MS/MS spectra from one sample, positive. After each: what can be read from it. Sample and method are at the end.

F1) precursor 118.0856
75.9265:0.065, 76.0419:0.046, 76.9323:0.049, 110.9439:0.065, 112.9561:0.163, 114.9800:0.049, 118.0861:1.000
Ion formula probably C5H12NO2+. A better scan would help confirm this. Elutes at 488 s.

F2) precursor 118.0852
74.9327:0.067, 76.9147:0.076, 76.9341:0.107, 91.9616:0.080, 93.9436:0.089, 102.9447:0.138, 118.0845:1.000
Ion formula C5H12NO2+; adduct and structure open. A better scan would help confirm this. Elutes at 489 s.

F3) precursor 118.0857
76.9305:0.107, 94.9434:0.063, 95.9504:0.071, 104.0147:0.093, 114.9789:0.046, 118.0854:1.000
Ion formula probably C5H12NO2+. Elutes at 494 s.

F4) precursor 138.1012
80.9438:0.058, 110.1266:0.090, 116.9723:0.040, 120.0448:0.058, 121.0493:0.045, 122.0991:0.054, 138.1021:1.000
Ion formula probably C7H12N3+. A better scan would help confirm this. Elutes at 499 s.

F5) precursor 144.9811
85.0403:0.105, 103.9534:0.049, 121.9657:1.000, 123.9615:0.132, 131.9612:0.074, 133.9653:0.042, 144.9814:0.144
Reads as inorganic or metal-containing ion. Confidence 0.80. Elutes at 501 s.

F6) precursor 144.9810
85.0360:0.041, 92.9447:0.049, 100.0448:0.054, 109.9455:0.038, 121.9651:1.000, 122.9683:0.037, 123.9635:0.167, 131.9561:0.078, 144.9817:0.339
Reads as inorganic or metal-containing ion. Confidence 0.80. Elutes at 502 s.

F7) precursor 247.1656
97.9491:0.048, 107.9647:0.038, 124.0572:0.069, 124.0855:1.000 C6H10N3+, 125.0837:0.048, 133.0507:0.059 C6H5N4+, 146.0809:0.071, 148.0875:0.074 C8H10N3+, 149.0702:0.074, 165.1123:0.061 C8H13N4+, 178.0021:0.071, 179.0840:0.074, 181.9759:0.033, 186.8860:0.048, 188.0588:0.046, 190.1303:0.145, 199.9857:0.054, 201.9739:0.033, 206.1039:0.048, 228.1092:0.033, 229.1589:0.054, 247.1647:0.120 precursor
Ion formula C12H19N6+; adduct and structure open. A better scan would help confirm this. Confidence 0.92. Elutes at 504 s.

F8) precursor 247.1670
80.9468:0.080, 82.9403:0.068, 107.0597:0.037, 107.9560:0.057, 119.9742:0.091, 120.0838:0.082, 121.0687:0.074, 124.0865:1.000 C6H10N3+, 125.0884:0.330, 148.0888:0.301, 149.0817:0.060 C7H9N4+, 155.0860:0.091, 160.0894:0.057, 165.1157:0.048, 166.1171:0.071, 189.1133:0.148 C10H13N4+, 190.0934:0.054, 199.9816:0.043, 206.0825:0.045
Ion formula probably C12H19N6+. A better scan would help confirm this. Confidence 0.86. Elutes at 505 s.

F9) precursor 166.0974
83.0639:0.032, 84.0404:0.036, 106.0709:0.042, 107.0601:0.042 C6H7N2+, 120.0806:0.081, 121.0804:0.026, 124.0865:0.807 C6H10N3+, 125.0872:0.135, 125.1070:0.050, 126.0948:0.033, 137.1098:0.047, 139.1077:0.035, 147.0917:0.029, 148.0924:0.070, 149.0721:0.055 C8H9N2O+, 149.1077:0.035, 166.0981:1.000 precursor
C8H12N3O+; most likely C8H11N3O as [M+H]+. No structure assigned. A better scan would help confirm this. Confidence 0.92. Elutes at 508 s.
Possible structures for C8H11N3O [M+H]+ (probability): N-(2,5-dimethylpyrimidin-4-yl)acetamide, CC(=O)Nc1nc(C)ncc1C (in silico): 0.07; N-(4,6-dimethylpyrimidin-2-yl)acetamide, CC(=O)Nc1nc(C)cc(C)n1: 0.03; none of these: 0.90

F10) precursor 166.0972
83.0589:0.048 C4H7N2+, 84.0443:0.067 C4H6NO+, 93.0675:0.037, 107.0629:0.034, 120.0797:0.077, 124.0866:0.931 C6H10N3+, 125.0752:0.049, 125.1102:0.062, 137.0618:0.055, 144.0316:0.031, 147.0883:0.031, 148.0513:0.030, 148.0840:0.173, 151.0562:0.029, 166.0974:1.000 precursor
C8H12N3O+; most likely C8H11N3O as [M+H]+. No structure assigned. A better scan would help confirm this. Confidence 0.84. Elutes at 509 s.
Possible structures for C8H11N3O [M+H]+ (probability): N-(2,5-dimethylpyrimidin-4-yl)acetamide, CC(=O)Nc1nc(C)ncc1C (in silico): 0.08; CC(=O)Nc1cnc(C)nc1C (in silico): 0.04; CC(=O)Nc1nc(C)cnc1C (in silico): 0.03; none of these: 0.85

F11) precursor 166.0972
84.0450:0.066 C4H6NO+, 107.0571:0.029, 123.0905:0.059 C7H11N2+, 124.0415:0.032, 124.0866:0.901 C6H10N3+, 125.0642:0.046, 125.0852:0.107, 137.0710:0.029, 148.0825:0.080, 149.0786:0.047, 149.0925:0.044, 149.9608:0.032, 166.0970:1.000 precursor
C8H12N3O+; most likely C8H11N3O as [M+H]+. No structure assigned. A better scan would help confirm this. Confidence 0.92. Elutes at 511 s.
Possible structures for C8H11N3O [M+H]+ (probability): N-(2,5-dimethylpyrimidin-4-yl)acetamide, CC(=O)Nc1nc(C)ncc1C (in silico): 0.07; N-(2,6-dimethylpyrimidin-4-yl)acetamide, CC(=O)Nc1cc(C)nc(C)n1 (in silico): 0.06; N-(4,6-dimethylpyrimidin-2-yl)acetamide, CC(=O)Nc1nc(C)cc(C)n1: 0.05; none of these: 0.82

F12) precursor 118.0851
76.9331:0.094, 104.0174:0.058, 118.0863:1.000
Ion formula C5H12NO2+; adduct and structure open. A better scan would help confirm this. Elutes at 520 s.

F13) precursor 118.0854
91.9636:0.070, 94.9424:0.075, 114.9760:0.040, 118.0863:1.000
Ion formula probably C5H12NO2+. Elutes at 520 s.

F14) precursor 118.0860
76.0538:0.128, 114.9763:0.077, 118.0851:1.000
Ion formula C5H12NO2+; adduct and structure open. A better scan would help confirm this. Elutes at 522 s.

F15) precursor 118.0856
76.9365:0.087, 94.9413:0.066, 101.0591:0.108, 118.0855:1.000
Ion formula C5H12NO2+; adduct and structure open. Elutes at 525 s.

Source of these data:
Study organism: Escherichia coli
Mass spectrometer: maXis 4G
Sample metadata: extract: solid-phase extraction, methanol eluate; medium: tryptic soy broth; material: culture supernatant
Data set: AMG Bloom Attack
